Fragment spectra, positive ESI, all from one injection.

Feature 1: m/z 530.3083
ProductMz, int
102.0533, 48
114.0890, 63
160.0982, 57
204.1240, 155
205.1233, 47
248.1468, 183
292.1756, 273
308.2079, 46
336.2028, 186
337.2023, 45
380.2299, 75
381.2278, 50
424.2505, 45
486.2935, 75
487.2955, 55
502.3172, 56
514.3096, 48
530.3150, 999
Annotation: Precursor loses CO to 502.3172. Low-mass fragments fit 102.0533 C4H8NO2+. RT 2.7 min.

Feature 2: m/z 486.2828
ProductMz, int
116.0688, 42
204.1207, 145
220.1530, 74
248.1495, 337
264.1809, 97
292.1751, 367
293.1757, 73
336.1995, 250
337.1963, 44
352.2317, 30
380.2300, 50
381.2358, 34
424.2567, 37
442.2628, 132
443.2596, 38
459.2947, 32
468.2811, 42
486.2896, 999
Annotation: Low-mass fragments fit 116.0688 C5H10NO2+. RT 2.6 min.

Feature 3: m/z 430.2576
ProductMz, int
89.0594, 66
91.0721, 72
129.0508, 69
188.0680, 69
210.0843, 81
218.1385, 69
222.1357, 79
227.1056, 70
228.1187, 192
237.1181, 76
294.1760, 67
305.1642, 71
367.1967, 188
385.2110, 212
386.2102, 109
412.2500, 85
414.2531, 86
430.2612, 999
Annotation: Precursor loses H2O to 412.2500. Low-mass fragments fit 89.0594 C4H9O2+. Possible markers: 89.0594 (polyethylene glycol unit). RT 2.5 min.

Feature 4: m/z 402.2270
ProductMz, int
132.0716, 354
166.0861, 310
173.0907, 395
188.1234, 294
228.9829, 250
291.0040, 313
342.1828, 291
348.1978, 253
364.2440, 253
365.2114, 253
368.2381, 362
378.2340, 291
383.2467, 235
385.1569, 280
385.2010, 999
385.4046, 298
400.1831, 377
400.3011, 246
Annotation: Precursor loses NH3 to 385.2010, H2S to 368.2381, 3 H2O to 348.1978. RT 2.5 min.

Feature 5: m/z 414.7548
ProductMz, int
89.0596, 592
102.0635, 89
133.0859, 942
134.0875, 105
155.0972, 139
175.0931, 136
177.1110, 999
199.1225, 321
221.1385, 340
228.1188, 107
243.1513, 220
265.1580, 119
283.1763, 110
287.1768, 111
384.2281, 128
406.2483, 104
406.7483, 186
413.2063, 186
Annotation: Low-mass fragments fit 89.0596 C4H9O2+. Possible markers: 89.0596 (polyethylene glycol unit). RT 3.2 min.

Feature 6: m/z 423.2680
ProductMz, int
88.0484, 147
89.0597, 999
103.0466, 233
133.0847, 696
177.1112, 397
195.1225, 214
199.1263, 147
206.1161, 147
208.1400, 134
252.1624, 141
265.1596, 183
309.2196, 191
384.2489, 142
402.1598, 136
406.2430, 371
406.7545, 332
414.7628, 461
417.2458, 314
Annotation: Precursor loses NH3 to 406.2430. Low-mass fragments fit 89.0597 C4H9O2+. Possible markers: 89.0597 (polyethylene glycol unit). RT 3.3 min.

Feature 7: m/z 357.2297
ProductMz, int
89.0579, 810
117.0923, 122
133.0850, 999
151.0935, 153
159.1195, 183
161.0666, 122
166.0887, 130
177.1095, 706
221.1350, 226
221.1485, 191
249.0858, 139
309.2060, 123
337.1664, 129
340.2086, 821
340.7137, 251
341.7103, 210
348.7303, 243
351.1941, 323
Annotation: Low-mass fragments fit 89.0579 C4H9O2+. Possible markers: 89.0579 (polyethylene glycol unit). RT 3.1 min.

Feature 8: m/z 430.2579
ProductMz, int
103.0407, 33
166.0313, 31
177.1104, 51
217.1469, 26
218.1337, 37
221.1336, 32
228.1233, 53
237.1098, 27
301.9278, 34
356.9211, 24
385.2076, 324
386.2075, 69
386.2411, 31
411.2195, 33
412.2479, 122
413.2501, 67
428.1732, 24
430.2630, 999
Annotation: Precursor loses H2O to 412.2479. RT 2.5 min.

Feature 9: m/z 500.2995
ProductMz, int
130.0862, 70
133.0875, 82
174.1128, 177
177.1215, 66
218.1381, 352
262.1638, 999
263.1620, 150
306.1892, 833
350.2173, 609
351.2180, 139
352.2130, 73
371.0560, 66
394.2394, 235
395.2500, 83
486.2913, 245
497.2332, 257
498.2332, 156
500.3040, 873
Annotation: Ranked ion formulas (unconfirmed): C22H47NO9P+ 0.17. RT 2.7 min.

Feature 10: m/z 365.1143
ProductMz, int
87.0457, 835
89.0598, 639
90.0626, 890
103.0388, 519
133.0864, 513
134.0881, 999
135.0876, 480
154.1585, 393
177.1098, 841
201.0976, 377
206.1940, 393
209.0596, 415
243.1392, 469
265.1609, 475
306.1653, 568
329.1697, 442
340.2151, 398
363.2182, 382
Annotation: Low-mass fragments fit 154.1585 C10H20N+, 89.0598 C4H9O2+, 87.0457 C4H7O2+. Possible markers: 89.0598 (polyethylene glycol unit). RT 3.2 min.

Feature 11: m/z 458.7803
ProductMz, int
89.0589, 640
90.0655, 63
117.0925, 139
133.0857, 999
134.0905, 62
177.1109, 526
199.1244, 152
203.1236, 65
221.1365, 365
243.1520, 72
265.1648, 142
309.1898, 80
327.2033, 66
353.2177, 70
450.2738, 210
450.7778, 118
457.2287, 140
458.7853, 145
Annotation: Low-mass fragments fit 117.0925 C6H13O2+, 89.0589 C4H9O2+. Possible markers: 89.0589 (polyethylene glycol unit). RT 3.3 min.

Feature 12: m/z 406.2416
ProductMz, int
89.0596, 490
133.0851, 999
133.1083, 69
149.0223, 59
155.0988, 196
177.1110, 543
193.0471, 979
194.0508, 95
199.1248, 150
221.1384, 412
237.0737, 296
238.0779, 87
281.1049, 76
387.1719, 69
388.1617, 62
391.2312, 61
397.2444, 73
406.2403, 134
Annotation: Low-mass fragments fit 89.0596 C4H9O2+. Possible markers: 89.0596 (polyethylene glycol unit). RT 3.2 min.

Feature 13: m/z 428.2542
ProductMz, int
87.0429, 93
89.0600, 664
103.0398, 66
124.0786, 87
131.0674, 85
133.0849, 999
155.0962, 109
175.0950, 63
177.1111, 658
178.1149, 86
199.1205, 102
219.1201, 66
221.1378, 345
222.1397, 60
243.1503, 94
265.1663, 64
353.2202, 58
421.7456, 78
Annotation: Low-mass fragments fit 89.0600 C4H9O2+, 87.0429 C4H7O2+. Possible markers: 89.0600 (polyethylene glycol unit). RT 3.3 min.

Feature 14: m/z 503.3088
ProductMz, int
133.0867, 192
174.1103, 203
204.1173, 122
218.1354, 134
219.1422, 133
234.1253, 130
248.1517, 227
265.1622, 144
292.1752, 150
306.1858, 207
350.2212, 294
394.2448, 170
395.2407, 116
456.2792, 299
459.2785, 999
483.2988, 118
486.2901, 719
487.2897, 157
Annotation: Ion formula probably C22H47O12+. A better scan would help confirm this. Some main peaks are unassigned, so the spectrum may be mixed. RT 2.7 min.

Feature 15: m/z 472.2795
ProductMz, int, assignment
87.0447, 103, C4H7O2+
89.0598, 523, C4H9O2+
103.0370, 83, C4H7O3+
117.0889, 93, 
124.0799, 98, 
133.0863, 999, C6H13O3+
134.0898, 120, 
155.0993, 203, 
175.0982, 49, 
177.1115, 642, C8H17O4+
195.1208, 46, C8H19O5+
199.1250, 107, 
221.1368, 225, C10H21O5+
243.1467, 81, 
265.1646, 73, C12H25O6+
353.2253, 71, 
465.7796, 74, 
472.2832, 76, 
Annotation: Ion formula probably C20H42NO11+. A better scan would help confirm this. (p = 0.71). RT 3.4 min.

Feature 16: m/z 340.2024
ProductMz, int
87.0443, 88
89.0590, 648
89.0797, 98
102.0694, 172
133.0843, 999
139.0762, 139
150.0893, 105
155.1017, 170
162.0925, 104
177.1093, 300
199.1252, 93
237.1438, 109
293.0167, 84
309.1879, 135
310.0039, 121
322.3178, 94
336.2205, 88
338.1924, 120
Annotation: Low-mass fragments fit 89.0590 C4H9O2+, 87.0443 C4H7O2+. Possible markers: 89.0590 (polyethylene glycol unit). RT 3.1 min.

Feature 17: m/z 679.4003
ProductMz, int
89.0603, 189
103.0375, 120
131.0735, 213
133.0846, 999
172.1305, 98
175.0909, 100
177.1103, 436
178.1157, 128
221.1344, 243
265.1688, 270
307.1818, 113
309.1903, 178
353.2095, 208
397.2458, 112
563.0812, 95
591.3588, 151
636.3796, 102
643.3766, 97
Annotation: Low-mass fragments fit 103.0375 C4H7O3+, 89.0603 C4H9O2+. Possible markers: 89.0603 (polyethylene glycol unit). RT 3.1 min.

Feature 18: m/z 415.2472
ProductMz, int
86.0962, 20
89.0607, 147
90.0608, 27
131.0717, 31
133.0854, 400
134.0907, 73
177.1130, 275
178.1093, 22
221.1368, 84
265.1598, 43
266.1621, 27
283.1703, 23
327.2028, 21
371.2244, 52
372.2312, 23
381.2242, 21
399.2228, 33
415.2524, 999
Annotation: Low-mass fragments fit 89.0607 C4H9O2+, 86.0962 C5H12N+. Possible markers: 89.0607 (polyethylene glycol unit). RT 2.6 min.

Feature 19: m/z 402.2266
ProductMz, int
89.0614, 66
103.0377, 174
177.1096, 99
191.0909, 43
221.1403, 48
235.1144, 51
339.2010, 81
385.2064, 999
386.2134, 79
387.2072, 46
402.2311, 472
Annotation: Low-mass fragments fit 103.0377 C4H7O3+, 89.0614 C4H9O2+. RT 2.5 min.

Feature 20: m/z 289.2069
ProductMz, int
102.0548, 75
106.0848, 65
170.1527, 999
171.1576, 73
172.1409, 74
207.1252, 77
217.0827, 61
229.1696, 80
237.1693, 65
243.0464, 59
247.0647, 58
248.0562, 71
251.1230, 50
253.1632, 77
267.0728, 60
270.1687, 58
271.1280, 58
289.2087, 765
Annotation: Low-mass fragments fit 106.0848 C4H12NO2+. RT 3.2 min.

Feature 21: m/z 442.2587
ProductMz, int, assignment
160.0962, 154, C7H14NO3+
161.1040, 67, 
177.1192, 48, 
204.1240, 291, C9H18NO4+
205.1269, 71, 
220.1511, 121, 
248.1484, 323, C11H22NO5+
249.1505, 71, 
264.1795, 84, C12H26NO5+
292.1707, 122, 
293.1752, 50, 
336.2056, 123, 
398.2362, 356, C17H36NO9+
399.2520, 70, 
414.2690, 111, C18H40NO9+
424.2461, 117, 
426.2304, 48, C18H36NO10+
442.2638, 999, precursor
Annotation: Ion formula probably C19H40NO10+. A better scan would help confirm this. (p = 0.68). RT 2.5 min.
Chance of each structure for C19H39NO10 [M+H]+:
O=CN(CCOCCOCCOCCO)CCOCCOCCOCCOCCO (in silico) 12%
something else 88%

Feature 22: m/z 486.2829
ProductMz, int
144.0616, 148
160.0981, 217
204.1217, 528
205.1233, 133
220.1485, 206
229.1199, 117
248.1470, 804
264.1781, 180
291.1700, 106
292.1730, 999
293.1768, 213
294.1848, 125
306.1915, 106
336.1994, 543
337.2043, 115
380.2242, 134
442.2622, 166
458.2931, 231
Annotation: Ranked ion formulas (unconfirmed): C25H44NO6S+ 0.11. RT 2.6 min.

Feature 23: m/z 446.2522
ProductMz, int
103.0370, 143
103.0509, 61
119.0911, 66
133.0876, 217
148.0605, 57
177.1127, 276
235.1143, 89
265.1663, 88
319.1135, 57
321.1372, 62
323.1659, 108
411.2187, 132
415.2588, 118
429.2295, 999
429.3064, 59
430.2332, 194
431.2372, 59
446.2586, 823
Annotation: Precursor loses H2O + NH3 to 411.2187. Low-mass fragments fit 103.0370 C4H7O3+. RT 2.6 min.

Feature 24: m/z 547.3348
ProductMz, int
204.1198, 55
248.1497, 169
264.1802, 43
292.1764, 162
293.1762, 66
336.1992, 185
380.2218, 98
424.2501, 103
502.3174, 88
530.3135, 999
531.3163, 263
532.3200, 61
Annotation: Ion formula probably C24H51O13+. A better scan would help confirm this. RT 2.7 min.

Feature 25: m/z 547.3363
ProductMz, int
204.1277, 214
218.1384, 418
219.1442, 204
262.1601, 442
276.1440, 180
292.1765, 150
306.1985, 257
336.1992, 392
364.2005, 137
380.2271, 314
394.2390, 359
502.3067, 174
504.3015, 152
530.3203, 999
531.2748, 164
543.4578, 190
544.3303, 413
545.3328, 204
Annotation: Ion formula probably C24H51O13+. A better scan would help confirm this. Some main peaks are unassigned, so the spectrum may be mixed. RT 2.8 min.

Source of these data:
Organism or sample type: Homo sapiens
Acquired on: maXis
Preparation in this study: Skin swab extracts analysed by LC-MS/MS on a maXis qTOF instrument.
Run details: material: skin swab extract
Study: skin swabs
Repository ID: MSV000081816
